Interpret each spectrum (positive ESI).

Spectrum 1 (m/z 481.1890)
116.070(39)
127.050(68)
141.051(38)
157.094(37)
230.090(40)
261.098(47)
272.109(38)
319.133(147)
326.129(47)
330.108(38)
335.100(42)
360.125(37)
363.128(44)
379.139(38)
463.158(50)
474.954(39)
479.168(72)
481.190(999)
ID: Fragments with one fitting formula: 127.050 C5H7N2O2+, 116.070 C5H10NO2+. No confident formula. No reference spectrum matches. tR 49 s.

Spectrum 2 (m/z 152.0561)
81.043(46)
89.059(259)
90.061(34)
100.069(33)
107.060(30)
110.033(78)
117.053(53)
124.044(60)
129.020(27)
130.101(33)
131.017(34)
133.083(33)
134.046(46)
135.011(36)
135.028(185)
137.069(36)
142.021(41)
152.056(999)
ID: The ion is C5H6N5O+. tR 33 s.

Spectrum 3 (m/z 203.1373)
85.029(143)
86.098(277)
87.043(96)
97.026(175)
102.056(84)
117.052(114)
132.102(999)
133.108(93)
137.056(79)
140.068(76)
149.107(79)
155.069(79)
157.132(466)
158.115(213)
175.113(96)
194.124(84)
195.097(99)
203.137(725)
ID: [M+H]+ of C9H18N2O3; a weak lead is Ala-Leu, CC(C)CC(NC(=O)C(C)N)C(=O)O or something close to it. Class: Carboxylic acids and derivatives. A better scan would help confirm this. Estimated probability 0.54. tR 48 s.
Peak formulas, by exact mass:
203.137: precursor
157.132: C8H17N2O+ loss of CH2O2
149.107: C9H13N2+ loss of 3 H2O
132.102: C6H14NO2+ loss of C3H5NO
87.043: C4H7O2+ loss of C5H12N2O
Chance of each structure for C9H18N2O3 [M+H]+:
54% Ala-Leu, CC(C)CC(NC(=O)C(C)N)C(=O)O
28% Ala-Ile, CCC(C)C(NC(=O)C(C)N)C(=O)O
18% none of these

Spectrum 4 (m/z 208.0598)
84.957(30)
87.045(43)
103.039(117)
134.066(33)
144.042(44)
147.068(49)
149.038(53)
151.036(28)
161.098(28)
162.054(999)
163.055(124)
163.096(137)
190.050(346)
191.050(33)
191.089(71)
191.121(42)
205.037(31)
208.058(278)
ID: C10H10NO4+; most likely C10H9NO4 as [M+H]+. No structure assigned. A better scan would help confirm this. Estimated probability 0.92. tR 59 s.
Peak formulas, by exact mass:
208.058: precursor
190.050: C10H8NO3+ loss of H2O
162.054: C9H8NO2+ loss of CH2O2
103.039: C4H7O3+ loss of C6H3NO
Chance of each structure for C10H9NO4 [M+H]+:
11% 2-(6-hydroxy-2-oxo-1,3-dihydroindol-3-yl)acetic acid, O=C(O)CC1C(=O)Nc2cc(O)ccc21
5% 2-(7-hydroxy-2-oxo-1,3-dihydroindol-3-yl)acetic acid, O=C(O)CC1C(=O)Nc2c(O)cccc21
5% 2-(5-hydroxy-2-oxo-1,3-dihydroindol-3-yl)acetic acid, O=C(O)CC1C(=O)Nc2ccc(O)cc21 (in silico)
79% none of these

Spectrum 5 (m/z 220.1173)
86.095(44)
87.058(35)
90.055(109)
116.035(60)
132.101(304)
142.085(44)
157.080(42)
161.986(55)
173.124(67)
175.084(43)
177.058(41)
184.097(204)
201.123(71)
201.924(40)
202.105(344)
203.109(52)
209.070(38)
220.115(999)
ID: C9H18NO5+; most likely C9H17NO5 as [M+H]+. No structure assigned. Estimated probability 0.73. tR 51 s.
Peak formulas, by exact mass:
220.115: precursor
202.105: C9H16NO4+ loss of H2O
184.097: C9H14NO3+ loss of 2 H2O
142.085: C7H12NO2+ loss of C2H6O3
132.101: C6H14NO2+ loss of C3H4O3
90.055: C3H8NO2+ loss of C6H10O3
86.095: C5H12N+ loss of C4H6O5
Chance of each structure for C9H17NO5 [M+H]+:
35% pantothenic acid, CC(C)(CO)C(O)C(=O)NCCC(=O)O
7% Hyacinthacine c4, CC1C(O)C(O)C2C(O)C(O)C(CO)N12
6% COC(=O)CNC(=O)C(O)C(C)(C)CO
52% none of these

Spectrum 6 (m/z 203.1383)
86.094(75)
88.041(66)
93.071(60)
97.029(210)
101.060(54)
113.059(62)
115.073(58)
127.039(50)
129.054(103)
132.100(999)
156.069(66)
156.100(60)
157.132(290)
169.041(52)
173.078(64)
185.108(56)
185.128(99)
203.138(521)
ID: C9H19N2O3+; most likely C9H18N2O3 as [M+H]+. No structure assigned. tR 48 s.

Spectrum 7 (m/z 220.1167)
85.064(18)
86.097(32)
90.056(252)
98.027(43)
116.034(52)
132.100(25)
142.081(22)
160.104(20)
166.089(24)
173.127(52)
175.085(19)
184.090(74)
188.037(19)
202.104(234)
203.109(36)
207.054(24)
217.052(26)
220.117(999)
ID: The ion is C9H18NO5+. A better scan would help confirm this. tR 53 s.

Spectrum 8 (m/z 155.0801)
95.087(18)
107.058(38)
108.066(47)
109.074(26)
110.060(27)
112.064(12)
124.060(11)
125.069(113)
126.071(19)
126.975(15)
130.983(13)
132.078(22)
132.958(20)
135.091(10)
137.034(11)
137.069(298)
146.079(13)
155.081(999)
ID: The ion is C7H11N2O2+. A better scan would help confirm this. tR 32 s.

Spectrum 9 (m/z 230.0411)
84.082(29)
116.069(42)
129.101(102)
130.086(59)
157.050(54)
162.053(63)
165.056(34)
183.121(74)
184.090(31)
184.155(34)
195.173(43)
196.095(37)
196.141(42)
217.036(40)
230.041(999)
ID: The ion is C10H9NNaO4+. Another ion of the same compound would help confirm this. tR 70 s.

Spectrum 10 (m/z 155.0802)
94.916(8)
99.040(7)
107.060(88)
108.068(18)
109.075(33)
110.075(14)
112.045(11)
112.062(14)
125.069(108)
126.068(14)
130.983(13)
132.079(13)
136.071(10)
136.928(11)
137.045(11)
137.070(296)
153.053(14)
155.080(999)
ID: C7H11N2O2+; most likely C7H10N2O2 as [M+H]+. No structure assigned. A better scan would help confirm this. Estimated probability 0.86. tR 34 s.
Peak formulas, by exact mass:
155.080: precursor
137.070: C7H9N2O+ loss of H2O
109.075: C6H9N2+ loss of CH2O2
107.060: C6H7N2+ loss of CH4O2
Chance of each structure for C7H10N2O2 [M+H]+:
7% COc1ncc(C)nc1CO (in silico)
3% Cc1ncc(CO)c(CO)n1 (in silico)
90% none of these

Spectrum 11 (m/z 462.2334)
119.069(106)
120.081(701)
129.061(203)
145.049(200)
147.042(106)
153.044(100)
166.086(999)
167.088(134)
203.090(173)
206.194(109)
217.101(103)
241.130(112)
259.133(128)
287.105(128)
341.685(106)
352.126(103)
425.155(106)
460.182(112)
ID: Fragments with one fitting formula: 120.081 C8H10N+. No confident formula. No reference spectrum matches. tR 42 s.

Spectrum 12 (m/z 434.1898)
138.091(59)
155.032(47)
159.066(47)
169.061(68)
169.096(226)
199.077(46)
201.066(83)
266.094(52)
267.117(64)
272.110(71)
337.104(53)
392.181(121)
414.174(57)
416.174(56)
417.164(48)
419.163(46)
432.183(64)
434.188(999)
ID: [M+H]+ of C25H27N3O2S; best candidate, uncertain: Brexpiprazole, O=c1ccc2ccc(OCCCCN3CCN(c4cccc5sccc45)CC3)cc2[nH]1. A better scan would help confirm this. Estimated probability 0.53. tR 38 s.
Peak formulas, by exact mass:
434.188: precursor
419.163: C24H25N3O2S+•
337.104: C24H17S+ loss of CH11N3O2
272.110: C16H18NOS+ loss of C9H10N2O
267.117: C21H15+ loss of C4H13N3O2S
199.077: C10H15O2S+
169.096: C8H13N2O2+
159.066: C10H9NO+•
138.091: C8H12NO+
Chance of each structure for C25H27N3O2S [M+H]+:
53% Brexpiprazole, O=c1ccc2ccc(OCCCCN3CCN(c4cccc5sccc45)CC3)cc2[nH]1
47% none of these

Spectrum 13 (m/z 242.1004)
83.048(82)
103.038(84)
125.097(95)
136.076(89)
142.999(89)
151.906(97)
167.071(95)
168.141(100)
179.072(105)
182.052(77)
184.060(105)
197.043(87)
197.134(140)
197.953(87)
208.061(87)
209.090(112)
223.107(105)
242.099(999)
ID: Tentative composition C9H17NNaO5+. A better scan would help confirm this. tR 57 s.

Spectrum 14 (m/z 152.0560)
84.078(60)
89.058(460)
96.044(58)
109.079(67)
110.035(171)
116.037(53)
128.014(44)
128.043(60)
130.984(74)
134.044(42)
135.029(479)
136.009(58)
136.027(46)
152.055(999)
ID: The ion is C5H6N5O+. tR 34 s.

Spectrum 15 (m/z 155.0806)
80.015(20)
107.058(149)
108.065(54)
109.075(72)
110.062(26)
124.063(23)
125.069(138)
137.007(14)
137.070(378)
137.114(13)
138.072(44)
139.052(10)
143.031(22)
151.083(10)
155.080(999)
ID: C7H11N2O2+; most likely C7H10N2O2 as [M+H]+. No structure assigned. A better scan would help confirm this. Estimated probability 0.87. tR 33 s.
Peak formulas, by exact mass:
155.080: precursor
137.070: C7H9N2O+ loss of H2O
109.075: C6H9N2+ loss of CH2O2
Chance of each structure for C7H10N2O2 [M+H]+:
7% COc1ncc(C)nc1CO (in silico)
3% Cc1ncc(CO)c(CO)n1 (in silico)
90% none of these

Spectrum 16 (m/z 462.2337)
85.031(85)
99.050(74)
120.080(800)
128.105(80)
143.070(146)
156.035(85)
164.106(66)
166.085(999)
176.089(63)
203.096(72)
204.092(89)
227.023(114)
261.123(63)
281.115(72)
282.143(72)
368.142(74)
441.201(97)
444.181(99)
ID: Fragments with one fitting formula: 143.070 C7H11O3+, 120.080 C8H10N+. No confident formula. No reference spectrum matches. tR 43 s.

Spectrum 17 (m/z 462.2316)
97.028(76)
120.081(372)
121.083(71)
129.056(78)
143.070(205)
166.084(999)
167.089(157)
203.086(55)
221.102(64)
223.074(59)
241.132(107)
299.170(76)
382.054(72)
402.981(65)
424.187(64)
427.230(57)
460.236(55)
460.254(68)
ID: Fragments with one fitting formula: 143.070 C7H11O3+, 97.028 C5H5O2+. No confident formula. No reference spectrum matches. tR 43 s.

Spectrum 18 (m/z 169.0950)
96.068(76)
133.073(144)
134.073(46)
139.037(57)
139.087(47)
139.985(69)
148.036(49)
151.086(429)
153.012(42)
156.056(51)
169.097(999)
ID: Mass differences fit 2 H2O to 133.073. Fragments with one fitting formula: 151.086 C8H11N2O+. No confident formula. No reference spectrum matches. tR 51 s.

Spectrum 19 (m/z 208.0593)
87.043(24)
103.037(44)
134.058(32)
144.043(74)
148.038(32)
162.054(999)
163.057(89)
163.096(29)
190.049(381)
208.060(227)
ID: C10H10NO4+; most likely C10H9NO4 as [M+H]+. No structure assigned. A better scan would help confirm this. Estimated probability 0.89. tR 60 s.
Peak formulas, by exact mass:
208.060: precursor
190.049: C10H8NO3+ loss of H2O
162.054: C9H8NO2+ loss of CH2O2
Chance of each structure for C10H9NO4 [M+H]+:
10% 2-(6-hydroxy-2-oxo-1,3-dihydroindol-3-yl)acetic acid, O=C(O)CC1C(=O)Nc2cc(O)ccc21
5% 2-(7-hydroxy-2-oxo-1,3-dihydroindol-3-yl)acetic acid, O=C(O)CC1C(=O)Nc2c(O)cccc21
4% 2-(5-hydroxy-2-oxo-1,3-dihydroindol-3-yl)acetic acid, O=C(O)CC1C(=O)Nc2ccc(O)cc21 (in silico)
81% none of these

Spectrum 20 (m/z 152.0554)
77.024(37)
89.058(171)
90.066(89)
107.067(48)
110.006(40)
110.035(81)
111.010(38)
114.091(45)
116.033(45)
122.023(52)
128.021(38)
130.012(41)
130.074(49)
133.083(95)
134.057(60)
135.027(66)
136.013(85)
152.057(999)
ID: The ion is C5H6N5O+. A better scan would help confirm this. tR 32 s.

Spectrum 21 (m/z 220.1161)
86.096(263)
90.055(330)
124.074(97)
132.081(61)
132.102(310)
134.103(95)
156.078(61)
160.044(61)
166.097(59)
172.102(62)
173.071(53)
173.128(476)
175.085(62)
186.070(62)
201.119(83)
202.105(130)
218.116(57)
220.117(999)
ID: The ion is C9H18NO5+. A better scan would help confirm this. tR 50 s.

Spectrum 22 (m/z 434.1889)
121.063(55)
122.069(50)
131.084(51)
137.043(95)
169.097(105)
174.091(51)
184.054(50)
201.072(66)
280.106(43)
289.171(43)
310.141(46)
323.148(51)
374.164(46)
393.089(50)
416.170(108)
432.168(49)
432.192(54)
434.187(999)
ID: Tentative composition C25H28N3O2S+. A better scan would help confirm this. tR 36 s.

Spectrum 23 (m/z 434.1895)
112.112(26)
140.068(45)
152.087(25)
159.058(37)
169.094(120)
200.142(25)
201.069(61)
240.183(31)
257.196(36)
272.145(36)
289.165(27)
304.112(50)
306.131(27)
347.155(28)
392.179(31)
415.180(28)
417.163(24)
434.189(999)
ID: Tentative composition C25H28N3O2S+. A better scan would help confirm this. tR 42 s.

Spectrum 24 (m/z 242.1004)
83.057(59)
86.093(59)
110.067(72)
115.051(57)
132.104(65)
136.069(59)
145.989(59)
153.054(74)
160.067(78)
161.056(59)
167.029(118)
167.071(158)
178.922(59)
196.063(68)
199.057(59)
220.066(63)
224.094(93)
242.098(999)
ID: Tentative composition C9H17NNaO5+. Another ion of the same compound would help confirm this. tR 58 s.

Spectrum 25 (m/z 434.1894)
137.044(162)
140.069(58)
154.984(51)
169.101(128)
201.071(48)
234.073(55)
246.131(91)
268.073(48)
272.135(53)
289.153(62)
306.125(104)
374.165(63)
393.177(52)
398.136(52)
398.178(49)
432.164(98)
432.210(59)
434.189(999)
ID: Tentative composition C25H28N3O2S+. A better scan would help confirm this. tR 35 s.

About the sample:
Species: Homo sapiens
MS platform: maXis
Preparation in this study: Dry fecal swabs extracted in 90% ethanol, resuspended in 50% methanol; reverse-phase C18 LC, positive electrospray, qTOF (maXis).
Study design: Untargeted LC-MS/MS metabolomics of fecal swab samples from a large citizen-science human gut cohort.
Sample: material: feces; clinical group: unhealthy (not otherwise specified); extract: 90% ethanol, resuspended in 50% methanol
Dataset: AmericanGut3K dataset
